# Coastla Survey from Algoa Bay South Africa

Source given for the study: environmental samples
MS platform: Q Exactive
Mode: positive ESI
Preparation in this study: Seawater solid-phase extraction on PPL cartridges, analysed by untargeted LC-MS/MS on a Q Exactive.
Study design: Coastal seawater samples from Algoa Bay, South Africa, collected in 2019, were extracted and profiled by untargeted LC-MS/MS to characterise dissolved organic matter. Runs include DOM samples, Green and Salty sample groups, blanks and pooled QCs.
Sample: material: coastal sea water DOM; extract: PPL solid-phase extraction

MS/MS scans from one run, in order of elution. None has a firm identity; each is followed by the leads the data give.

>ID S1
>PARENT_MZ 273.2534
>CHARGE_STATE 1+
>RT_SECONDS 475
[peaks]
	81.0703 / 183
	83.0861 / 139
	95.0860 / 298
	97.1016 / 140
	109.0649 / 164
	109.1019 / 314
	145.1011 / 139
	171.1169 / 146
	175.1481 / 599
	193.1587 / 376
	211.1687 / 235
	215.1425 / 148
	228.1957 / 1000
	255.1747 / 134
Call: Neutral losses: C2H7N to 228.1957. Small ions: 97.1016 C7H13+, 83.0861 C6H11+. Tentative formulas, best first: C15H33N2O2+ (score 0.28, explains 60%). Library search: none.

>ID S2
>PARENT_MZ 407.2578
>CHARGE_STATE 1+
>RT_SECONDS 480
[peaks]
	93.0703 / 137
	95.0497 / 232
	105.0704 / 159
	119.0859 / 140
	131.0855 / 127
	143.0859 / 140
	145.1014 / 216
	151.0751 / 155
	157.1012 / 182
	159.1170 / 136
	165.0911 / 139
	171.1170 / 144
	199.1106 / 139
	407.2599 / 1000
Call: Tentative composition C27H35O3+. (p = 0.84).
Annotated peaks: 93.0703 C7H9+; 95.0497 C6H7O+; 105.0704 C8H9+; 119.0859 C9H11+; 131.0855 C10H11+; 143.0859 C11H11+; 145.1014 C11H13+; 151.0751 C9H11O2+; 157.1012 C12H13+; 159.1170 C12H15+; 165.0911 C10H13O2+; 171.1170 C13H15+; 407.2599 C27H35O3+ (precursor)

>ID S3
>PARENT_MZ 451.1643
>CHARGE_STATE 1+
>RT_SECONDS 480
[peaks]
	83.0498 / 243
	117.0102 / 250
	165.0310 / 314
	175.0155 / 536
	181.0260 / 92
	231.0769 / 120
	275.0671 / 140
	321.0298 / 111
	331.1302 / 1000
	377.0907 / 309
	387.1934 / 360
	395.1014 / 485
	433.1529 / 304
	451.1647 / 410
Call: Neutral losses: C4H8 to 395.1014. Tentative formulas, best first: C19H33O8P2+ (score 0.84, explains 89%); C24H29NaO5P+ (score 0.15, explains 89%). If right, neutral C19H32O8P2, [M+H]+. Assuming C19H33O8P2+: fragments: 433.1529 C19H31O7P2+, 395.1014 C15H25O8P2+, 377.0907 C15H23O7P2+, 321.0298 C11H15O7P2+, 181.0260 C5H10O5P+, 175.0155 C6H8O4P+, 165.0310 C5H10O4P+, 83.0498 C5H7O+. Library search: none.

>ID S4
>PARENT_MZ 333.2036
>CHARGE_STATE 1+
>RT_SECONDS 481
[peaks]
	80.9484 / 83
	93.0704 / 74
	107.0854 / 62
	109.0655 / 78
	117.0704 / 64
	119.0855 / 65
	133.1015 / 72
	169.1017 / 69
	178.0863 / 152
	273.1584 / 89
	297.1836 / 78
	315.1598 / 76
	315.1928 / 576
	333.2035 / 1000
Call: Tentative composition C18H30NaO4+. (p = 0.53).
Annotated peaks: 93.0704 C7H9+; 107.0854 C8H11+; 109.0655 C7H9O+; 117.0704 C9H9+; 119.0855 C9H11+; 133.1015 C10H13+; 169.1017 C13H13+; 315.1928 C18H28NaO3+ loss of H2O; 333.2035 C18H30NaO4+ (precursor)

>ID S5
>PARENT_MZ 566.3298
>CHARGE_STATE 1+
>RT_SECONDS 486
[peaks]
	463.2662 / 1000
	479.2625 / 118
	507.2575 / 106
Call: Neutral losses: C3H9N to 507.2575. Tentative formulas, best first: C28H49NNaO9+ (score 0.35, explains 83%); C34H48NO4S+ (score 0.11, explains 79%). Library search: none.

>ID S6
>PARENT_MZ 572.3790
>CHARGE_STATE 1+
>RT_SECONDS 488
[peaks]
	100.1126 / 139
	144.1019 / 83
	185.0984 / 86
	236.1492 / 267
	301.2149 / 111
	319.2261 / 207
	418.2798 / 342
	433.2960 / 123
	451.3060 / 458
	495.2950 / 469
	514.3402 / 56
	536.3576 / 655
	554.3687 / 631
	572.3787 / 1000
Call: Neutral losses: H2O to 554.3687, 2 H2O to 536.3576. Small ions: 144.1019 C7H14NO2+, 100.1126 C6H14N+. No confident formula. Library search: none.

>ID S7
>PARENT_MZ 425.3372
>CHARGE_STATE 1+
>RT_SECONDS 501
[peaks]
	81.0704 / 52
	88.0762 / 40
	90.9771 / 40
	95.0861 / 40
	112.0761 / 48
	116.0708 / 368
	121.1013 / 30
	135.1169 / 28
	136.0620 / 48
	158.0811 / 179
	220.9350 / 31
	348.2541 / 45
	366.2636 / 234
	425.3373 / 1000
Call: Neutral losses: C3H9N to 366.2636. Tentative formulas, best first: C24H45N2O4+ (score 0.71, explains 81%). If right, neutral C24H44N2O4, [M+H]+. Assuming C24H45N2O4+: fragment formulas: 366.2636 C21H36NO4+, 348.2541 C21H34NO3+, 158.0811 C7H12NO3+, 135.1169 C10H15+, 121.1013 C9H13+, 116.0708 C5H10NO2+, 112.0761 C6H10NO+, 95.0861 C7H11+, 88.0762 C4H10NO+, 81.0704 C6H9+. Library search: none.

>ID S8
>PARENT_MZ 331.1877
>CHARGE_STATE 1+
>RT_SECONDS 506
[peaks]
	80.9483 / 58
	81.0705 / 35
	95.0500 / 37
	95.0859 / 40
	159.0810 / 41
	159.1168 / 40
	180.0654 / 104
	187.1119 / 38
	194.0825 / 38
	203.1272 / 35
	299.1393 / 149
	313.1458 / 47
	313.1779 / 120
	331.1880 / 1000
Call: Tentative composition C18H28NaO4+.

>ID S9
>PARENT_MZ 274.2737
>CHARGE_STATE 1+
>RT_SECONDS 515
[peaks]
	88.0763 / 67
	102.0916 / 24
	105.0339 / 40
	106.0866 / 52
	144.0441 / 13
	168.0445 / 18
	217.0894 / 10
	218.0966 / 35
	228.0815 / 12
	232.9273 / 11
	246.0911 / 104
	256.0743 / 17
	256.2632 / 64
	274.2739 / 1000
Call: Composition C16H36NO2+; not identified further.

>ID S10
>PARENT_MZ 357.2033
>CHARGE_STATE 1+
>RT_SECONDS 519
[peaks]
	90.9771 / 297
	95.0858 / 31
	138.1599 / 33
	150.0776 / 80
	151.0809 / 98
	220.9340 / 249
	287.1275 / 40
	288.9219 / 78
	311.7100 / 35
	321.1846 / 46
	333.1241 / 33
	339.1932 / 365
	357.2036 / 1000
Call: Tentative composition C20H30NaO4+.

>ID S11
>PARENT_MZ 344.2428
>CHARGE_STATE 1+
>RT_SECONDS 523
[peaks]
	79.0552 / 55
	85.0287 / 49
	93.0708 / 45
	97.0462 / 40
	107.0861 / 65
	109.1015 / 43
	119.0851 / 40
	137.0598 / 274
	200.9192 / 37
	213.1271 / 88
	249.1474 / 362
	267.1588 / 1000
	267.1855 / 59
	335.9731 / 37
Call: C18H34NO5+; most likely C18H30O5 as [M+NH4]+. No structure assigned. (p = 0.83).
Annotated peaks: 79.0552 C6H7+; 85.0287 C4H5O2+; 93.0708 C7H9+; 107.0861 C8H11+; 109.1015 C8H13+; 137.0598 C8H9O2+; 213.1271 C15H17O+; 267.1588 C15H23O4+ loss of C3H11NO

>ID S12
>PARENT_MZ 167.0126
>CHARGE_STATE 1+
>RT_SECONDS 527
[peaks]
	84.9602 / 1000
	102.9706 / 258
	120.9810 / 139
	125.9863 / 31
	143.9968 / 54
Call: Likely inorganic or metal-containing ion. (p = 0.80)

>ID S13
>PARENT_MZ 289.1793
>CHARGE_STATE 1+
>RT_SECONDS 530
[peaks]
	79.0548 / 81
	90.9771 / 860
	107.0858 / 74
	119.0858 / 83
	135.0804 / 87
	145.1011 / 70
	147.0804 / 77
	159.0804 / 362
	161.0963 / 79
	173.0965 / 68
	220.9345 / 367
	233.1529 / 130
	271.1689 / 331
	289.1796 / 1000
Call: Composition C18H25O3+; not identified further.

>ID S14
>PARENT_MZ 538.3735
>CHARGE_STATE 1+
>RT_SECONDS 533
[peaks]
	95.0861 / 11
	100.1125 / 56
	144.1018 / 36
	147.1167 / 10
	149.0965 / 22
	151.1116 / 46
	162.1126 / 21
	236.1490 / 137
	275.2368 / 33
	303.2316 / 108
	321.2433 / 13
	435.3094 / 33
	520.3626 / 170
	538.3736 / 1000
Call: Tentative composition C30H52NO7+. (p = 0.66).
Annotated peaks: 95.0861 C7H11+; 100.1125 C6H14N+; 144.1018 C7H14NO2+; 147.1167 C11H15+; 149.0965 C10H13O+; 151.1116 C10H15O+; 162.1126 C7H16NO3+; 236.1490 C10H22NO5+; 275.2368 C19H31O+; 303.2316 C20H31O2+; 321.2433 C20H33O3+; 520.3626 C30H50NO6+ loss of H2O; 538.3736 C30H52NO7+ (precursor)

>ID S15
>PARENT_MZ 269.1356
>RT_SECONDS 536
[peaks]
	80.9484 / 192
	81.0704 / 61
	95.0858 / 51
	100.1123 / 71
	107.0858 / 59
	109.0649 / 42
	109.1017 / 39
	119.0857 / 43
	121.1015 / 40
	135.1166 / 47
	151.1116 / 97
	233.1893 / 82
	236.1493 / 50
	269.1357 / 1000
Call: Small ions: 119.0857 C9H11+, 109.1017 C8H13+, 107.0858 C8H11+, 100.1123 C6H14N+, 95.0858 C7H11+, 81.0704 C6H9+. No confident formula. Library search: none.
